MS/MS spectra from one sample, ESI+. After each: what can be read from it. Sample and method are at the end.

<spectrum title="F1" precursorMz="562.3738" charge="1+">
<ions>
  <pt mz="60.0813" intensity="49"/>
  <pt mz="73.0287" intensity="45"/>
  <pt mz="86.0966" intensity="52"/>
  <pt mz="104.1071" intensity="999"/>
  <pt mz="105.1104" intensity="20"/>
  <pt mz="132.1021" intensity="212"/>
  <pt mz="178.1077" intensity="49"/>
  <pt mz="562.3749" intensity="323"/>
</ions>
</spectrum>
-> Tentatively LDGCC 22:6, CCC=CCC=CCC=CCC=CCC=CCC=CCCC(=O)OCC(O)COC(OCC[N+](C)(C)C)C(=O)[O-] or a related isomer (C32H51NO7, [M+H]+). It comes off at 4.2 min.
Peak formulas, by exact mass: m/z 562.3749 C32H52NO7+ (precursor); m/z 178.1077 C7H16NO4+; m/z 132.1021 C6H14NO2+; m/z 104.1071 C5H14NO+; m/z 86.0966 C5H12N+; m/z 73.0287 C3H5O2+; m/z 60.0813 C3H10N+
Candidates for C32H51NO7 [M+H]+, with the chance of each: 0.66 LDGCC 22:6, CCC=CCC=CCC=CCC=CCC=CCC=CCCC(=O)OCC(O)COC(OCC[N+](C)(C)C)C(=O)[O-]; 0.03 CCC=CCC=CCC=CCC=CCC=CCC=CCCC(=O)OC(CO)COC(OCC[N+](C)(C)C)C(=O)[O-] (in silico); 0.31 other

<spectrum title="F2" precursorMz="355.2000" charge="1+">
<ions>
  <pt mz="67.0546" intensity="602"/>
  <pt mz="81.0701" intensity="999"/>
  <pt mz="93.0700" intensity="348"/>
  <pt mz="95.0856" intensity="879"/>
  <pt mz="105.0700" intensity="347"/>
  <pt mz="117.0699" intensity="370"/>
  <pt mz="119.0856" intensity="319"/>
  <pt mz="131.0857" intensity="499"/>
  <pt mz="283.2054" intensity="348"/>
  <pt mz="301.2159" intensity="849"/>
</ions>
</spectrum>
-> Low-mass fragments fit 119.0856 C9H11+, 117.0699 C9H9+, 105.0700 C8H9+, 95.0856 C7H11+, 93.0700 C7H9+, 81.0701 C6H9+, 67.0546 C5H7+. It comes off at 4.3 min.

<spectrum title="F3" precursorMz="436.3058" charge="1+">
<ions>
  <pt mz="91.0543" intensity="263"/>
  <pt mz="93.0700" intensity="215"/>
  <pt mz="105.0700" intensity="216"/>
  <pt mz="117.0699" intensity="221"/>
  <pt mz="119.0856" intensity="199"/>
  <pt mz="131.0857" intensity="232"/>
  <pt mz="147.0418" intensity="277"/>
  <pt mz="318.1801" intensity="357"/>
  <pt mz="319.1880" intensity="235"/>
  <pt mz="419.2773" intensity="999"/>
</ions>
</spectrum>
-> Ion formula probably C25H42NO5+. It comes off at 4.3 min.
Peak formulas, by exact mass: m/z 419.2773 C25H39O5+ (NH3 lost); m/z 119.0856 C9H11+; m/z 117.0699 C9H9+; m/z 105.0700 C8H9+; m/z 93.0700 C7H9+; m/z 91.0543 C7H7+

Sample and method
Source given for the study: environmental samples
Acquired on: Q Exactive
Preparation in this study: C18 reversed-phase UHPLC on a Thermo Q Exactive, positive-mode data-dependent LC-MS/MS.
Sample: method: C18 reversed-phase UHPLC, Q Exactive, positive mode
Dataset: EMP 500 Metabolomics
